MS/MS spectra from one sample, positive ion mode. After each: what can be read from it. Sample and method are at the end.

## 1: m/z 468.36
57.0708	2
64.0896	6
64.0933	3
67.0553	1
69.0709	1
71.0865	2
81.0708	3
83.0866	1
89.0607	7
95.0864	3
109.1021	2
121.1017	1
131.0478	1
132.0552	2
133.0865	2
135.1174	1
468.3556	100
Small ions: 135.1174 C10H15+, 133.0865 C6H13O3+, 121.1017 C9H13+. Eluted at 505 s.

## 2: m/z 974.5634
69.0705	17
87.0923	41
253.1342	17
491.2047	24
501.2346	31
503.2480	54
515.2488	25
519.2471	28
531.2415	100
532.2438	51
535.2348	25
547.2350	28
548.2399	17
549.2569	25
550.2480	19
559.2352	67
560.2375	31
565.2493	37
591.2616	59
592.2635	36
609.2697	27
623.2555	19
Small ions: 87.0923 C4H11N2+, 69.0705 C5H9+. Eluted at 560 s.

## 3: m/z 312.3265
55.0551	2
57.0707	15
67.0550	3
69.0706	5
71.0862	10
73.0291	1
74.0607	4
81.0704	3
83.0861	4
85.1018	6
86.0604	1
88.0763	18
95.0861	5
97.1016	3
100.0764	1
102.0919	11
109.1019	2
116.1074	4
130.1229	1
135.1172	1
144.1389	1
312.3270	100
Small ions: 144.1389 C8H18NO+, 130.1229 C7H16NO+, 116.1074 C6H14NO+, 109.1019 C8H13+, 102.0919 C5H12NO+, 100.0764 C5H10NO+, 97.1016 C7H13+, 95.0861 C7H11+, 88.0763 C4H10NO+, 85.1018 C6H13+, 83.0861 C6H11+, 81.0704 C6H9+, 74.0607 C3H8NO+, 71.0862 C5H11+. Eluted at 503 s.

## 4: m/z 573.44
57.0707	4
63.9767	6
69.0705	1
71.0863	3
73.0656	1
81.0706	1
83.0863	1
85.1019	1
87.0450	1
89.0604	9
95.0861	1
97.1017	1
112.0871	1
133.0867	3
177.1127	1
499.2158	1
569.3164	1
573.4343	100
Small ions: 133.0867 C6H13O3+, 112.0871 C5H10N3+, 97.1017 C7H13+, 95.0861 C7H11+, 89.0604 C4H9O2+, 85.1019 C6H13+, 81.0706 C6H9+, 69.0705 C5H9+. Eluted at 511 s.

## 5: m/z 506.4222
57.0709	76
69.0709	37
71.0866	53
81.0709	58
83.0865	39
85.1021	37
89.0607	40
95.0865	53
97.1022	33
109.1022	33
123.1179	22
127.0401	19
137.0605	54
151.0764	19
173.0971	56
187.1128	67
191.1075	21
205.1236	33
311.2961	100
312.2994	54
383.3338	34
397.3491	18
Small ions: 137.0605 C8H9O2+. Eluted at 507 s.

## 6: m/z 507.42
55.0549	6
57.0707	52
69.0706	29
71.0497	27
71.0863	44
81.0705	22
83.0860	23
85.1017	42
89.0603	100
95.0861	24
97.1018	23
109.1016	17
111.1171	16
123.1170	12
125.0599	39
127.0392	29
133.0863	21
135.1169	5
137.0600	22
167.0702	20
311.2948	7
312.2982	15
Small ions: 133.0863 C6H13O3+, 127.0392 C6H7O3+, 125.0599 C7H9O2+, 123.1170 C9H15+, 111.1171 C8H15+, 109.1016 C8H13+, 97.1018 C7H13+, 95.0861 C7H11+, 89.0603 C4H9O2+, 85.1017 C6H13+, 83.0860 C6H11+, 81.0705 C6H9+, 71.0497 C4H7O+, 55.0549 C4H7+. Eluted at 529 s.

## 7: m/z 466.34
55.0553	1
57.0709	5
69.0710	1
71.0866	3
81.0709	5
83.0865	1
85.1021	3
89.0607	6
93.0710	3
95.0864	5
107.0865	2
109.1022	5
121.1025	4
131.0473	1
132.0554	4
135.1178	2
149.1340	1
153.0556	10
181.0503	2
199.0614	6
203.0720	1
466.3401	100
Not annotated. Eluted at 498 s.

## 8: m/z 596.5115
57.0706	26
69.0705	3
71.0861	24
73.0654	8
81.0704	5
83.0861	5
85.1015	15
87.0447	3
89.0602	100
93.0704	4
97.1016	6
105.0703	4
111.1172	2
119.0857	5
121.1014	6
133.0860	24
Small ions: 133.0860 C6H13O3+, 121.1014 C9H13+, 119.0857 C9H11+, 97.1016 C7H13+, 89.0602 C4H9O2+, 85.1015 C6H13+, 83.0861 C6H11+, 81.0704 C6H9+, 73.0654 C4H9O+, 71.0861 C5H11+. Eluted at 544 s.

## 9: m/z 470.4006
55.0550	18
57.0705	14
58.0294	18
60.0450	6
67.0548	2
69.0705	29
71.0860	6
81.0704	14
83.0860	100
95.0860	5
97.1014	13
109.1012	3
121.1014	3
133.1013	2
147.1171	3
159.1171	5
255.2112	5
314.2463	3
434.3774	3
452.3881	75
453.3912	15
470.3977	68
Small ions: 97.1014 C7H13+, 95.0860 C7H11+, 83.0860 C6H11+, 81.0704 C6H9+, 71.0860 C5H11+, 69.0705 C5H9+, 60.0450 C2H6NO+, 58.0294 C2H4NO+, 57.0705 C4H9+. Eluted at 601 s.

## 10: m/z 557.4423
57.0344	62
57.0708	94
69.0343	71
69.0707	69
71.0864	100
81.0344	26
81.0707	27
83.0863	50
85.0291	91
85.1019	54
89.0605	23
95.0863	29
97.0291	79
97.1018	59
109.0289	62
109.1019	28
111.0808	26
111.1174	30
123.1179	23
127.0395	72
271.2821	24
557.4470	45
Small ions: 127.0395 C6H7O3+, 111.1174 C8H15+, 111.0808 C7H11O+, 109.1019 C8H13+, 109.0289 C6H5O2+, 97.1018 C7H13+, 97.0291 C5H5O2+, 95.0863 C7H11+, 85.0291 C4H5O2+. Eluted at 466 s.

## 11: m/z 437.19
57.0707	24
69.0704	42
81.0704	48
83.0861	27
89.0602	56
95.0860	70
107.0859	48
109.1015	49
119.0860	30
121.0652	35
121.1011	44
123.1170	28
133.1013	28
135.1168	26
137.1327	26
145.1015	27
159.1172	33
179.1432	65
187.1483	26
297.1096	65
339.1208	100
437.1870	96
Small ions: 159.1172 C12H15+, 145.1015 C11H13+, 137.1327 C10H17+, 135.1168 C10H15+, 133.1013 C10H13+, 123.1170 C9H15+, 121.1011 C9H13+, 121.0652 C8H9O+, 119.0860 C9H11+, 109.1015 C8H13+, 107.0859 C8H11+, 95.0860 C7H11+, 89.0602 C4H9O2+, 83.0861 C6H11+, 81.0704 C6H9+, 69.0704 C5H9+. Eluted at 471 s.

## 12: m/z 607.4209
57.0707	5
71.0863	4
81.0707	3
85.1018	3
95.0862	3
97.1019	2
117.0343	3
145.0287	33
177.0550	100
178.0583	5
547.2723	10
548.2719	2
Not annotated. Eluted at 488 s.

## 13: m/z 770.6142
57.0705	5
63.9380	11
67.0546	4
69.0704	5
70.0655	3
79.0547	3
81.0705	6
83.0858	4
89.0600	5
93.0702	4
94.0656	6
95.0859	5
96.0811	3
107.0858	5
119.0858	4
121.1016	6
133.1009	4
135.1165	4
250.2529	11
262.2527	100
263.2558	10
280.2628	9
Small ions: 121.1016 C9H13+, 95.0859 C7H11+, 94.0656 C6H8N+, 81.0705 C6H9+. Eluted at 603 s.

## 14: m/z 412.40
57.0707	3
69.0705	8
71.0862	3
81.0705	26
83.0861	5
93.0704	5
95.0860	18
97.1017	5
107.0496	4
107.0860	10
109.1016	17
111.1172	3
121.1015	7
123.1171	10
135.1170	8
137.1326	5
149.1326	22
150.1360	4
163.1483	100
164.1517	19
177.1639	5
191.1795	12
Small ions: 163.1483 C12H19+, 149.1326 C11H17+, 137.1326 C10H17+, 135.1170 C10H15+, 123.1171 C9H15+, 121.1015 C9H13+, 109.1016 C8H13+, 107.0860 C8H11+, 97.1017 C7H13+, 95.0860 C7H11+, 83.0861 C6H11+, 81.0705 C6H9+, 69.0705 C5H9+. Eluted at 553 s.

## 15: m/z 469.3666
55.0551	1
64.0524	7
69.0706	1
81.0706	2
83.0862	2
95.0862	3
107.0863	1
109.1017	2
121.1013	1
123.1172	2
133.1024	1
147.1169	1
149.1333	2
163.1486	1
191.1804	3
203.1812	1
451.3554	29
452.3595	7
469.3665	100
Small ions: 149.1333 C11H17+, 123.1172 C9H15+, 109.1017 C8H13+, 95.0862 C7H11+, 83.0862 C6H11+, 81.0706 C6H9+. Eluted at 470 s.

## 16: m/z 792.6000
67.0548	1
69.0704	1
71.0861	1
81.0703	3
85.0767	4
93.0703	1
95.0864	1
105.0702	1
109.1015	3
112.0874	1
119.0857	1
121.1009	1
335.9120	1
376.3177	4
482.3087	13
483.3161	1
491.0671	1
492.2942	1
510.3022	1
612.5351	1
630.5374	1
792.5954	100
Small ions: 121.1009 C9H13+, 119.0857 C9H11+, 112.0874 C5H10N3+, 109.1015 C8H13+, 105.0702 C8H9+, 93.0703 C7H9+, 85.0767 C4H9N2+, 81.0703 C6H9+, 71.0861 C5H11+, 69.0704 C5H9+, 67.0548 C5H7+. Eluted at 613 s.

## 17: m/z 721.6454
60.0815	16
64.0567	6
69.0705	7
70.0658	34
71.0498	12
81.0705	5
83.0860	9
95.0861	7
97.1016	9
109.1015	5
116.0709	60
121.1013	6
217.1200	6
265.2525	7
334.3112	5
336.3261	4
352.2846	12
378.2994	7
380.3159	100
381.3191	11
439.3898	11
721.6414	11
Small ions: 121.1013 C9H13+, 116.0709 C5H10NO2+, 97.1016 C7H13+, 95.0861 C7H11+, 83.0860 C6H11+, 71.0498 C4H7O+, 70.0658 C4H8N+, 69.0705 C5H9+. Eluted at 477 s.

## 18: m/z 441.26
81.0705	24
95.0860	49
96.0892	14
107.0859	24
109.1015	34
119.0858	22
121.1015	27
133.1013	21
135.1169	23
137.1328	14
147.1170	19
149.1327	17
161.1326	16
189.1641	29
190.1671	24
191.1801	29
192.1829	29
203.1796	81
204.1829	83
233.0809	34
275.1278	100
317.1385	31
Small ions: 161.1326 C12H17+, 149.1327 C11H17+, 147.1170 C11H15+, 137.1328 C10H17+, 135.1169 C10H15+, 133.1013 C10H13+, 121.1015 C9H13+, 119.0858 C9H11+, 109.1015 C8H13+, 107.0859 C8H11+, 95.0860 C7H11+, 81.0705 C6H9+. Eluted at 473 s.

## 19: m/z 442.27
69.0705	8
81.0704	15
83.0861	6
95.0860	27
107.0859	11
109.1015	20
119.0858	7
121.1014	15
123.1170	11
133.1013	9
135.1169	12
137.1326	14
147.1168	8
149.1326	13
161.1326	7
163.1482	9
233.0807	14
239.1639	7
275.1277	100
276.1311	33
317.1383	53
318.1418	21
Small ions: 163.1482 C12H19+, 161.1326 C12H17+, 149.1326 C11H17+, 147.1168 C11H15+, 137.1326 C10H17+, 135.1169 C10H15+, 133.1013 C10H13+, 123.1170 C9H15+, 121.1014 C9H13+, 119.0858 C9H11+, 109.1015 C8H13+, 107.0859 C8H11+, 95.0860 C7H11+, 83.0861 C6H11+, 81.0704 C6H9+, 69.0705 C5H9+. Eluted at 471 s.

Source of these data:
Organism or sample type: Euphorbiaceae
Acquired on: Q-Exactive Plus
Preparation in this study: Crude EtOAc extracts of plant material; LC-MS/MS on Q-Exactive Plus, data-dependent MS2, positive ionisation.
This injection: method: Q-Exactive Plus, ddMS2, positive mode; setting: New Caledonia; material: plant crude extract; extract: ethyl acetate
Project: New Caledonian Euphorbiaceae part2
